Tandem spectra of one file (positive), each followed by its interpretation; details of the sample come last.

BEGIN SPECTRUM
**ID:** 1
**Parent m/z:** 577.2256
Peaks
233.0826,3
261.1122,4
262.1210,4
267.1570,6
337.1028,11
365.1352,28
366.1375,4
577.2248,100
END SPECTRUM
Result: Tentative formulas, best first: C24H37N2O14+ 0.15. Observed at 3.5 min.

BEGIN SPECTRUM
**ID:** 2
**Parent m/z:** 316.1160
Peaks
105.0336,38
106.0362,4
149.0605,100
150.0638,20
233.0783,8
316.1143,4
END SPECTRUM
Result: Tentative formulas, best first: C12H18N3O7+ 0.10. Observed at 4.0 min.

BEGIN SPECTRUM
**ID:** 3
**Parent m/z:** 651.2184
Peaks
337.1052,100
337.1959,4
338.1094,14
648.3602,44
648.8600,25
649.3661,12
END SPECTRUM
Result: Ion formula probably C36H36NaO10+. Observed at 4.1 min.

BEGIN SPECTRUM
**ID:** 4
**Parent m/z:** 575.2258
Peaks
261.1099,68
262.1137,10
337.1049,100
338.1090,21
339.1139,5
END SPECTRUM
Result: Ion formula probably C31H36NaO9+. Observed at 4.6 min.

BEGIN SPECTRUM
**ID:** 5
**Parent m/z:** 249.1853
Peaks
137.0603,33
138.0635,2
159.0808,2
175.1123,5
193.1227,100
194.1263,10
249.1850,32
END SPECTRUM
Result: Likely 3',5'-Bis(tert-butyl)-4'-hydroxyacetophenone, CC(=O)c1cc(C(C)(C)C)c(O)c(C(C)(C)C)c1 (C16H24O2, [M+H]+). Observed at 6.4 min.
Annotated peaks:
  249.1850: C16H25O2+ (precursor)
  193.1227: C12H17O2+ from *c1cc(C(C)=O)cc(C(C)(C)C)c1O
  175.1123: C12H15O+ (C4H10O lost)
  137.0603: C8H9O2+ (C8H16 lost)
Structure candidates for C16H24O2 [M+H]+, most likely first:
  3',5'-Bis(tert-butyl)-4'-hydroxyacetophenone, CC(=O)c1cc(C(C)(C)C)c(O)c(C(C)(C)C)c1 (86%)
  1-(3,5-dibutyl-4-hydroxyphenyl)ethanone, CCCCc1cc(C(C)=O)cc(CCCC)c1O (4%)
  something else (10%)

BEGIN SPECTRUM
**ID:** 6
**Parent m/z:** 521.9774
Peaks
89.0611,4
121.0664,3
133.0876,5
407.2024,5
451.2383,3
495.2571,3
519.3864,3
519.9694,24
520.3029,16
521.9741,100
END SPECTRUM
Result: Low-mass fragments fit 89.0611 C4H9O2+. Observed at 6.8 min.

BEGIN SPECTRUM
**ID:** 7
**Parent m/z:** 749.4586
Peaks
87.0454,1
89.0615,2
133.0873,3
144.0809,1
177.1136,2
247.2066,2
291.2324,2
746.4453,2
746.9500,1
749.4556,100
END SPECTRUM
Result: Low-mass fragments fit 89.0615 C4H9O2+, 87.0454 C4H7O2+. Observed at 6.8 min.

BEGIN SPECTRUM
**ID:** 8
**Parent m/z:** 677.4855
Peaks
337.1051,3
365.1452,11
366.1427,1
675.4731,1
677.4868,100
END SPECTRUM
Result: Ion formula probably C35H70N2O8P+. A better scan would help confirm this. Observed at 7.4 min.

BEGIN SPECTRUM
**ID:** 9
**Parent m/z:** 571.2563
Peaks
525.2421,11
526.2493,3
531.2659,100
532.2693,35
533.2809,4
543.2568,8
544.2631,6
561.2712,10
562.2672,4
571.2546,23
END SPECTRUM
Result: Tentative formulas, best first: C29H40NaO10+ 0.08. Observed at 7.6 min.

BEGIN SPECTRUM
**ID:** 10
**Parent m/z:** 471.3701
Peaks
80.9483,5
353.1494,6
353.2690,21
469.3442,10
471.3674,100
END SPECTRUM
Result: Ion formula probably C27H51O6+. Observed at 7.8 min.

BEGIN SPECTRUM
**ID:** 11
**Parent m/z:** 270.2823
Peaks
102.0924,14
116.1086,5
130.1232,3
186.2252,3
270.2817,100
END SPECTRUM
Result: Likely formula C17H35NO ([M+H]+, ion C17H36NO+). Observed at 7.9 min.
Annotated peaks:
  270.2817: C17H36NO+ (precursor)
  130.1232: C7H16NO+ (C10H20 lost)
  116.1086: C6H14NO+ (C11H22 lost)
  102.0924: C5H12NO+ (C12H24 lost)
Structure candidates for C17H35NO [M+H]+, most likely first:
  Capsi-amide, CC(=O)NCCCCCCCCCCCCC(C)C (16%)
  N-dodecylpentanamide, CCCCCCCCCCCCNC(=O)CCCC (10%)
  something else (74%)

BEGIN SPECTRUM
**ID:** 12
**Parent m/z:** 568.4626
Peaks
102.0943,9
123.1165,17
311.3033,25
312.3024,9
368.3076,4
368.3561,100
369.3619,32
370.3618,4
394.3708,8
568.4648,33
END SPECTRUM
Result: Likely formula C33H61NO6 ([M+H]+, ion C33H62NO6+). Observed at 8.0 min.
Annotated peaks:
  568.4648: C33H62NO6+ (precursor)
  394.3708: C25H48NO2+ (C8H14O4 lost)
  368.3561: C23H46NO2+
  123.1165: C9H15+
Structure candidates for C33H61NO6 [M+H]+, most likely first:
  CCCCCCCCCCCCCCCCCC(=O)OCCN1C(C)(C)CC(OC(=O)CCC(=O)O)CC1(C)C (in silico) (22%)
  something else (78%)

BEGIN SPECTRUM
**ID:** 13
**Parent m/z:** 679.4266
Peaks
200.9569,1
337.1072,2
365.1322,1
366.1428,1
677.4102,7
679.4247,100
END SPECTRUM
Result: Ion formula probably C39H60NaO8+. A better scan would help confirm this. Observed at 8.0 min.

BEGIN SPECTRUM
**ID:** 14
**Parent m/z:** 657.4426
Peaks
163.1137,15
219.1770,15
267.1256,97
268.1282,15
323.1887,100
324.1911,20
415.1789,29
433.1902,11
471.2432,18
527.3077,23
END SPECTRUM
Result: [M+H]+ of C39H60O8; best candidate, uncertain: CC(C)(C)c1cc(CCC(=O)OCC(CO)(CO)COC(=O)CCc2cc(C(C)(C)C)c(O)c(C(C)(C)C)c2)cc(C(C)(C)C)c1O. Class: Benzene and substituted derivatives. Observed at 8.0 min.
Annotated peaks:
  471.2432: C27H35O7+ (C12H26O lost)
  433.1902: C23H29O8+
  415.1789: C23H27O7+
  323.1887: C18H27O5+
  267.1256: C14H19O5+
  219.1770: C15H23O+
  163.1137: C11H15O+
Structure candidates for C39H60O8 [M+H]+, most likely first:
  CC(C)(C)c1cc(CCC(=O)OCC(CO)(CO)COC(=O)CCc2cc(C(C)(C)C)c(O)c(C(C)(C)C)c2)cc(C(C)(C)C)c1O (65%)
  CC(C)(C)c1cc(CCC(=O)OCC(C)(COC(=O)CCc2cc(C(C)(C)C)c(O)c(C(C)(C)C)c2)C(O)O)cc(C(C)(C)C)c1O (7%)
  something else (28%)

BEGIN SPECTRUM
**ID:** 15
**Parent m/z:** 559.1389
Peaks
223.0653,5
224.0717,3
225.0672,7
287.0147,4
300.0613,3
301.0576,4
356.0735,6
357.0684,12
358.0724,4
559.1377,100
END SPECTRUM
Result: Likely siloxane background ion. A better scan would help confirm this. Observed at 8.3 min.

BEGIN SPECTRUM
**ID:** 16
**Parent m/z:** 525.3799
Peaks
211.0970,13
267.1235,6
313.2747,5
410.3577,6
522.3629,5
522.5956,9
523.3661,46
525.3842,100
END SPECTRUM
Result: Tentative formulas, best first: C30H53O7+ 0.38. Observed at 8.4 min.

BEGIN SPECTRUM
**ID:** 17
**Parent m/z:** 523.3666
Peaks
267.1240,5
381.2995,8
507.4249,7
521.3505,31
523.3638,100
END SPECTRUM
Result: Ion formula probably C28H52NaO7+. A better scan would help confirm this. Observed at 8.4 min.

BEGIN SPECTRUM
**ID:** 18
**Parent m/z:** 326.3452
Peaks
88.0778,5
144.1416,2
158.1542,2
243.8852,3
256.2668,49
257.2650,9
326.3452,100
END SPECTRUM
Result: Likely formula C21H43NO ([M+H]+, ion C21H44NO+). Class: Fatty Acyls. Observed at 8.8 min.
Annotated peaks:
  326.3452: C21H44NO+ (precursor)
  256.2668: C16H34NO+ (C5H10 lost)
  158.1542: C9H20NO+ (C12H24 lost)
Structure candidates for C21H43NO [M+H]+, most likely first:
  amylamine-C16:0, CCCCCCCCCCCCCCCC(=O)NCCCCC (16%)
  N-(3-methylbutyl)hexadecanamide, CCCCCCCCCCCCCCCC(=O)NCCC(C)C (10%)
  CCCCCCCCCCCCCCCC(=O)NCC(C)CC (in silico) (6%)
  something else (68%)

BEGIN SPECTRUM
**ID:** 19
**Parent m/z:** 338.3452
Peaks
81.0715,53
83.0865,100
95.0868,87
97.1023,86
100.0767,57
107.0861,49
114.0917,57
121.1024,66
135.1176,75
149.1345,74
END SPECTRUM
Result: Likely formula C22H43NO ([M+H]+, ion C22H44NO+). Class: Fatty Acyls. Observed at 9.1 min.
Annotated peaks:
  149.1345: C11H17+ (C11H27NO lost)
  135.1176: C10H15+
  121.1024: C9H13+
  114.0917: C6H12NO+
  107.0861: C8H11+
  100.0767: C5H10NO+
  97.1023: C7H13+
  95.0868: C7H11+
  83.0865: C6H11+
  81.0715: C6H9+

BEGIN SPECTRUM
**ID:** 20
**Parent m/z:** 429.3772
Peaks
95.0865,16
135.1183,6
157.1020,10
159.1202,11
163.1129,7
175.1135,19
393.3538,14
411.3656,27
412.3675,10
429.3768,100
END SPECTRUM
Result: [M+H]+ of C29H48O2; a weak lead is CCC(CCC(C)C1CCC2C3C(=O)C=C4CC(O)CCC4(C)C3CCC12C)C(C)C or something close to it. Class: Steroids and steroid derivatives. Observed at 9.3 min.
Annotated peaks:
  429.3768: C29H49O2+ (precursor)
  411.3656: C29H47O+ (H2O lost)
  393.3538: C29H45+ (2 H2O lost)
  175.1135: C12H15O+
  163.1129: C11H15O+
  157.1020: C12H13+
  135.1183: C10H15+
  95.0865: C7H11+
Structure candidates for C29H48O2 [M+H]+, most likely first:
  CCC(CCC(C)C1CCC2C3C(=O)C=C4CC(O)CCC4(C)C3CCC12C)C(C)C (24%)
  6alpha-hydroxystigmast-4-en-3-one, CCC(CCC(C)C1CCC2C3CC(O)C4=CC(=O)CCC4(C)C3CCC12C)C(C)C (10%)
  CCC(CCC(C)C1CCC2C3C(C=O)=C4CC(O)CCC4(C)C3CCC12C)C(C)C (5%)
  something else (61%)

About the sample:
MS platform: maXis
Run type: blank
Method: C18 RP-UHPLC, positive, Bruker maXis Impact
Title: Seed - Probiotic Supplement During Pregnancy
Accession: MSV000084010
